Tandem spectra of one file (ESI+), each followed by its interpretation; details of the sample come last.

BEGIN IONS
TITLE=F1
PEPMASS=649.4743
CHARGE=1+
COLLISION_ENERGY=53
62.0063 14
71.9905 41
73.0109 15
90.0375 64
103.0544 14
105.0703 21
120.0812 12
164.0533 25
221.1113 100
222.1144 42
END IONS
No annotation. tR 118 s.

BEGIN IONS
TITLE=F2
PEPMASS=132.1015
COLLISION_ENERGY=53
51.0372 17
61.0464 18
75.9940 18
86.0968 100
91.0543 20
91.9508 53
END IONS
C6H14NO2+; most likely C6H13NO2 as [M+H]+. No structure assigned. Much of the strong signal is not assigned to this ion. tR 131 s.

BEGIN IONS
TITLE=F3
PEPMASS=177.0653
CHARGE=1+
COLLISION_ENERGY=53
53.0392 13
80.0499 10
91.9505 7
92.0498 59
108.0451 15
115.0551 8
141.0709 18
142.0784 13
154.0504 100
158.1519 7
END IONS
Ion formula probably C9H9N2O2+. Much of the strong signal is not assigned to this ion. tR 124 s.

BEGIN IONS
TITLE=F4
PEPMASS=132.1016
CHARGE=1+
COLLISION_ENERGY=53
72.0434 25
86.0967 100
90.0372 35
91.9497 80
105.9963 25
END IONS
C6H14NO2+; most likely C6H13NO2 as [M+H]+. No structure assigned. Much of the strong signal is not assigned to this ion. tR 154 s.

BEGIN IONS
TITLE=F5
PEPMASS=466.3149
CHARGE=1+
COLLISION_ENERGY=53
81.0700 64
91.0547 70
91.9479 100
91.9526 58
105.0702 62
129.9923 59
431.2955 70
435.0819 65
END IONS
Ion formula probably C26H44NO6+. This scan alone may not settle the call. Much of the strong signal is not assigned to this ion. tR 134 s.

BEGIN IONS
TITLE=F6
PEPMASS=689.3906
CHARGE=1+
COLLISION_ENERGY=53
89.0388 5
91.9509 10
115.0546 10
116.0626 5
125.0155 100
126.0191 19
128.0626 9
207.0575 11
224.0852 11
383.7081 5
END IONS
Unknown. tR 134 s.

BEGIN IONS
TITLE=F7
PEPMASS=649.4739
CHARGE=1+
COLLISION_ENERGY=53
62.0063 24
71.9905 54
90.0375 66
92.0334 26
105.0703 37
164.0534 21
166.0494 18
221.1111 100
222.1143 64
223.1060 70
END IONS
Unassigned. tR 124 s.

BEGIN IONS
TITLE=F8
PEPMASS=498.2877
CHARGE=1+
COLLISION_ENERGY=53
55.0547 71 C4H7+
79.0546 70 C6H7+
91.0541 72 C7H7+
92.0584 56
105.0704 94 C8H9+
126.0223 79 C2H8NO3S+
211.0237 59 C9H7O6+
249.8463 55
255.2364 53
481.2794 100
END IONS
Ion formula probably C26H44NO6S+. tR 158 s.

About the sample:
Source: Rattus norvegicus
MS platform: Thermo Q Exactive Orbitrap
Study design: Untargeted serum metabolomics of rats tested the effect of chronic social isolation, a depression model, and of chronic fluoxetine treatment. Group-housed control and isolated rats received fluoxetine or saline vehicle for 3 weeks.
Dose: 15 mg/kg/day
Health: control (group housed)
Time: 3 weeks treatment
Treatment: fluoxetine
Material: serum
Data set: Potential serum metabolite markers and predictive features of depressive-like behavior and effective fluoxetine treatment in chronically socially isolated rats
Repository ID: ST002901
